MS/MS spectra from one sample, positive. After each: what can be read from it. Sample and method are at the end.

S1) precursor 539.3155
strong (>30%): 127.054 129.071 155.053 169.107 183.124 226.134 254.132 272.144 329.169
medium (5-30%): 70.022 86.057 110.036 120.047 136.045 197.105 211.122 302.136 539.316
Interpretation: Fragments with one fitting formula: 129.071 C10H9+, 127.054 C10H7+. No formula scored well. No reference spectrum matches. RT = 2.6 min

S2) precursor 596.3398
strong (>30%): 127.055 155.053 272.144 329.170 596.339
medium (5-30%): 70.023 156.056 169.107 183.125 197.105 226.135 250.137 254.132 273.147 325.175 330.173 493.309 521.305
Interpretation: Losses from the precursor: C2H5NO2 to 521.305. Fragments with one fitting formula: 127.055 C10H7+. No formula scored well. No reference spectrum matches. RT = 2.6 min

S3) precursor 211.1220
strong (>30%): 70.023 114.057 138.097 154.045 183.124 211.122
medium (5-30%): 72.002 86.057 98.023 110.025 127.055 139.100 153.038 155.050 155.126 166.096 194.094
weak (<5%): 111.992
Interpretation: Losses from the precursor: NH3 to 194.094. Fragments with one fitting formula: 127.055 C10H7+. No formula scored well. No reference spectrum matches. RT = 2.6 min

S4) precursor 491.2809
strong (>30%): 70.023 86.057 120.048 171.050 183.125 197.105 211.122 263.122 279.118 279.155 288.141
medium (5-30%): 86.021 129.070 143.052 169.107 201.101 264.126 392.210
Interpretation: Fragments with one fitting formula: 129.070 C10H9+. No formula scored well. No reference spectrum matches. RT = 2.6 min

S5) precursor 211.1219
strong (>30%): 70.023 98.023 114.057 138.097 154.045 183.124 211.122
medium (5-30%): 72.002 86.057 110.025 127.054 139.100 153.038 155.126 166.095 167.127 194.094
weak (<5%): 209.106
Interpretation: Losses from the precursor: NH3 to 194.094. Fragments with one fitting formula: 127.054 C10H7+. No formula scored well. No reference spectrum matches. RT = 2.6 min

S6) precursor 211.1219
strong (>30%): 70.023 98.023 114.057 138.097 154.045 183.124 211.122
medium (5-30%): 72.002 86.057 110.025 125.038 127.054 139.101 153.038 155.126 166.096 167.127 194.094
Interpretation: Fragments with one fitting formula: 127.054 C10H7+. No formula scored well. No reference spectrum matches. RT = 2.7 min

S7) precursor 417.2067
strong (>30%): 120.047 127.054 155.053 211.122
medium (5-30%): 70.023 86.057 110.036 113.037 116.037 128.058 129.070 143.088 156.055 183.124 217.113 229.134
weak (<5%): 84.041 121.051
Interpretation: Fragments with one fitting formula: 129.070 C10H9+, 127.054 C10H7+. No formula scored well. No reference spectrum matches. RT = 2.7 min

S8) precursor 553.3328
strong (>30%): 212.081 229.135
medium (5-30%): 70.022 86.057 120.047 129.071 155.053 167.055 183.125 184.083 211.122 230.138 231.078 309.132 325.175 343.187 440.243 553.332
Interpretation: Fragments with one fitting formula: 129.071 C10H9+. No formula scored well. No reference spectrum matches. RT = 2.8 min

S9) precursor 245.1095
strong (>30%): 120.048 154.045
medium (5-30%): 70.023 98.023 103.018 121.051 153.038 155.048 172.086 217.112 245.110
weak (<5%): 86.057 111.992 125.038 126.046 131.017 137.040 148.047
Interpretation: Losses from the precursor: C3H9NO2 to 154.045. No formula scored well. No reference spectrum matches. RT = 2.8 min

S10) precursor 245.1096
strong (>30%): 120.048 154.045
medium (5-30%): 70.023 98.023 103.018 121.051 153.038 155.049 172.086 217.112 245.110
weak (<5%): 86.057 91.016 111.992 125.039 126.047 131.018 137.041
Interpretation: Losses from the precursor: C3H9NO2 to 154.045. No formula scored well. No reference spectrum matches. RT = 2.9 min

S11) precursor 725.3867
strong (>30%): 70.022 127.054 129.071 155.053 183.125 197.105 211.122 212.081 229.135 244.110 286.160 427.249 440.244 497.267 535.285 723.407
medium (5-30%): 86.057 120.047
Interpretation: Fragments with one fitting formula: 129.071 C10H9+, 127.054 C10H7+. No formula scored well. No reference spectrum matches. RT = 2.9 min

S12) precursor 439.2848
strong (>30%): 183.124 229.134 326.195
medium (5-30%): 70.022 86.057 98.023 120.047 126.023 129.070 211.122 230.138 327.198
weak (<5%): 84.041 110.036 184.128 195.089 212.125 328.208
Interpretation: Fragments with one fitting formula: 129.070 C10H9+, 98.023 C4H4NO2+. No formula scored well. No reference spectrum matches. RT = 2.9 min

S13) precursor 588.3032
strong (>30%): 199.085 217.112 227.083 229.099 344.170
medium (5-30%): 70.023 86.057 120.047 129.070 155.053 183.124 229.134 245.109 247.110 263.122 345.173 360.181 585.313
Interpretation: Fragments with one fitting formula: 129.070 C10H9+. No formula scored well. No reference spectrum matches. RT = 2.9 min

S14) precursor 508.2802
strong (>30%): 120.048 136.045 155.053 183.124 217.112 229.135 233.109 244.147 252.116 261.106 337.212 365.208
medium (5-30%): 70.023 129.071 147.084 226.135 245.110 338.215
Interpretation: Fragments with one fitting formula: 129.071 C10H9+. No formula scored well. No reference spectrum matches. RT = 3.0 min

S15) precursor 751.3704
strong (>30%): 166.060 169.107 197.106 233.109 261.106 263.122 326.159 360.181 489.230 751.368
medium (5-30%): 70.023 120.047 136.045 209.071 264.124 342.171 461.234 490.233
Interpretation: No formula scored well. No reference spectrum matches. RT = 3.1 min

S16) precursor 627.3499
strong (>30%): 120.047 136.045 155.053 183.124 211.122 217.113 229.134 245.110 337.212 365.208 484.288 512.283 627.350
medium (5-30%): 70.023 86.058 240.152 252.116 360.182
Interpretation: No formula scored well. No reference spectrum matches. RT = 3.1 min

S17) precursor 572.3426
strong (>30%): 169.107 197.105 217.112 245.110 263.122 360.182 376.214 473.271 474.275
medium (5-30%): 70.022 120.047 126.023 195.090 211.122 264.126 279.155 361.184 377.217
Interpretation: No formula scored well. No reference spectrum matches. RT = 3.2 min

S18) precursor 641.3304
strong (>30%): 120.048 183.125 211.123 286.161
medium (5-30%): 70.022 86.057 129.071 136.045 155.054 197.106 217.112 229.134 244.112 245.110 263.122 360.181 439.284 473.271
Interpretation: No formula scored well. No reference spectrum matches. RT = 3.2 min

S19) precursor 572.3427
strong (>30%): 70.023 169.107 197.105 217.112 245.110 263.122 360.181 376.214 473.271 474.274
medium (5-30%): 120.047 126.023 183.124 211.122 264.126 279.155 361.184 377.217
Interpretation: No formula scored well. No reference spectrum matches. RT = 3.2 min

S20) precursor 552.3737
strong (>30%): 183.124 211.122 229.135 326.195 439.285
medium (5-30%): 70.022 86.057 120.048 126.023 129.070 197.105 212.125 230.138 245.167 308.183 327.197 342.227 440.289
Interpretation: Fragments with one fitting formula: 129.070 C10H9+. No formula scored well. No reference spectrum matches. RT = 3.3 min

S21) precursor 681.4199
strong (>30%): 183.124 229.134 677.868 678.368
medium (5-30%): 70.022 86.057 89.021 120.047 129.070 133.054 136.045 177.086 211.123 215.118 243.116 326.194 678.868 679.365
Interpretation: Fragments with one fitting formula: 129.070 C10H9+. No formula scored well. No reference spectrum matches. RT = 3.4 min

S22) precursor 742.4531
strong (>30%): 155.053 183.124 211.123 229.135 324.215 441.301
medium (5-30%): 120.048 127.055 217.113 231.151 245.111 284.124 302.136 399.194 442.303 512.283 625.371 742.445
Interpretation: Ion formula probably C38H60N7O8+. This spectrum alone may not be enough to confirm it. Confidence 0.54. RT = 3.5 min.
Structure candidates for C38H59N7O8 [M+H]+, most likely first: CCC(C)C(NC(=O)C(NC(=O)C1CCCN1C(=O)C(Cc1ccccc1)NC(=O)C1CCCN1C(=O)CN)C(C)CC)C(=O)NC(C(=O)O)C(C)C: 0.11 | CCC(C)C(NC(=O)C1CCCN1C(=O)C(Cc1ccccc1)NC(=O)C1CCCN1C(=O)CN)C(=O)NC(CC(C)C)C(=O)NC(C(=O)O)C(C)C: 0.06 | none of these: 0.83
Peak formulas, by exact mass: 742.445 C38H60N7O8+ (precursor) | 512.283 C22H38N7O7+ | 284.124 C12H18N3O5+ | 229.135 C14H17N2O+ | 211.123 C14H15N2+ | 183.124 C8H15N4O+ | 127.055 C10H7+

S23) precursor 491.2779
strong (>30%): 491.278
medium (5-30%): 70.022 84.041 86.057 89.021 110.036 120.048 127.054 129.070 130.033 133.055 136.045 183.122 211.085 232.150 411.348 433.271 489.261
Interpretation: Fragments with one fitting formula: 129.070 C10H9+, 127.054 C10H7+. No formula scored well. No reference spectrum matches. RT = 3.6 min

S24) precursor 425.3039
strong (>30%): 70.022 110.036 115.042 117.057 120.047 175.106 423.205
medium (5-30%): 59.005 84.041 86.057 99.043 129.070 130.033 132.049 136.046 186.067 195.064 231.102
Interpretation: Fragments with one fitting formula: 129.070 C10H9+. No formula scored well. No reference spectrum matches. RT = 3.7 min

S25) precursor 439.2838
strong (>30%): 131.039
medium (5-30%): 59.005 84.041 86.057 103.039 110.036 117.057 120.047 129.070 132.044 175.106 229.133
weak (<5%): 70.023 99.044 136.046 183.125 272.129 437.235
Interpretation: Fragments with one fitting formula: 129.070 C10H9+, 103.039 C4H7O3+. No formula scored well. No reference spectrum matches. RT = 3.7 min

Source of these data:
Sample origin: Paenibacillus
Instrument: impact HD
Preparation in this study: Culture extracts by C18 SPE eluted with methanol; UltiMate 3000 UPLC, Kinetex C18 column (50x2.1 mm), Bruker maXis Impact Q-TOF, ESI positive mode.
Sample metadata: time: 96 h; treatment: no additive; medium: Nutrient Broth; material: bacterial culture extract
Title: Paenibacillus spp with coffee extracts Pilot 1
